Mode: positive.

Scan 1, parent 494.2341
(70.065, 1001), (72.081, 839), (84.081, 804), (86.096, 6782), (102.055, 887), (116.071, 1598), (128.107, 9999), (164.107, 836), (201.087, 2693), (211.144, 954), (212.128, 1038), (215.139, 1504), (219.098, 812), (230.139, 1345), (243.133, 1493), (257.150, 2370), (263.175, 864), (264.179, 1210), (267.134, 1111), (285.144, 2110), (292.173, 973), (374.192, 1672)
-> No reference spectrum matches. No confident formula. Fragments with one fitting formula: 164.107 C10H14NO+, 128.107 C7H14NO+, 116.071 C5H10NO2+, 102.055 C4H8NO2+, 86.096 C5H12N+, 84.081 C5H10N+, 72.081 C4H10N+, 70.065 C4H8N+. Often a marker: 86.096 (leucine or isoleucine immonium); isomers are possible. tR 2.0 min.

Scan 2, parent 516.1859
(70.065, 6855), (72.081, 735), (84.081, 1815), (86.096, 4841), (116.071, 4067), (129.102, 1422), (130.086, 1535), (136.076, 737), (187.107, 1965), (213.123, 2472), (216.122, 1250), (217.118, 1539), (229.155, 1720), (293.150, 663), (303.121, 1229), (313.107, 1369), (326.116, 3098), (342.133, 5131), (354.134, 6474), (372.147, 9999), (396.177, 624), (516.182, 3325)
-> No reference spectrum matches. No confident formula. Precursor loses C6H10O5 to 354.134, C8H13NO5 to 313.107. Fragments with one fitting formula: 136.076 C8H10NO+, 130.086 C6H12NO2+, 129.102 C6H13N2O+, 116.071 C5H10NO2+, 86.096 C5H12N+, 84.081 C5H10N+, 72.081 C4H10N+, 70.065 C4H8N+. Often a marker: 86.096 (leucine or isoleucine immonium), 84.081 (lysine or pipecolate immonium), 70.065 (proline immonium); isomers are possible. tR 1.9 min.

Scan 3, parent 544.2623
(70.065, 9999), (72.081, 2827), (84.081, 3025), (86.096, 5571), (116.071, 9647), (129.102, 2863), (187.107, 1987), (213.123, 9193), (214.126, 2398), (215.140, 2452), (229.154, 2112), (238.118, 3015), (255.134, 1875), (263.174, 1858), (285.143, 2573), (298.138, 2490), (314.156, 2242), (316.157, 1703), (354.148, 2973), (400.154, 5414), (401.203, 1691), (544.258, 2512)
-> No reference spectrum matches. No confident formula. Fragments with one fitting formula: 129.102 C6H13N2O+, 116.071 C5H10NO2+, 86.096 C5H12N+, 84.081 C5H10N+, 72.081 C4H10N+, 70.065 C4H8N+. Often a marker: 86.096 (leucine or isoleucine immonium), 84.081 (lysine or pipecolate immonium), 70.065 (proline immonium); isomers are possible. tR 1.9 min.

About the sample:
Source: Homo sapiens
Acquired on: Q Exactive
Study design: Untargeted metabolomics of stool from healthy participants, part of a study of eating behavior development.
Extract: ethanol-water (9:1)
Method: C18 RP-UHPLC, Q Exactive, positive mode
Clinical group: healthy
Material: stool
Dataset: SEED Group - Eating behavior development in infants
Keywords: Metabolomics
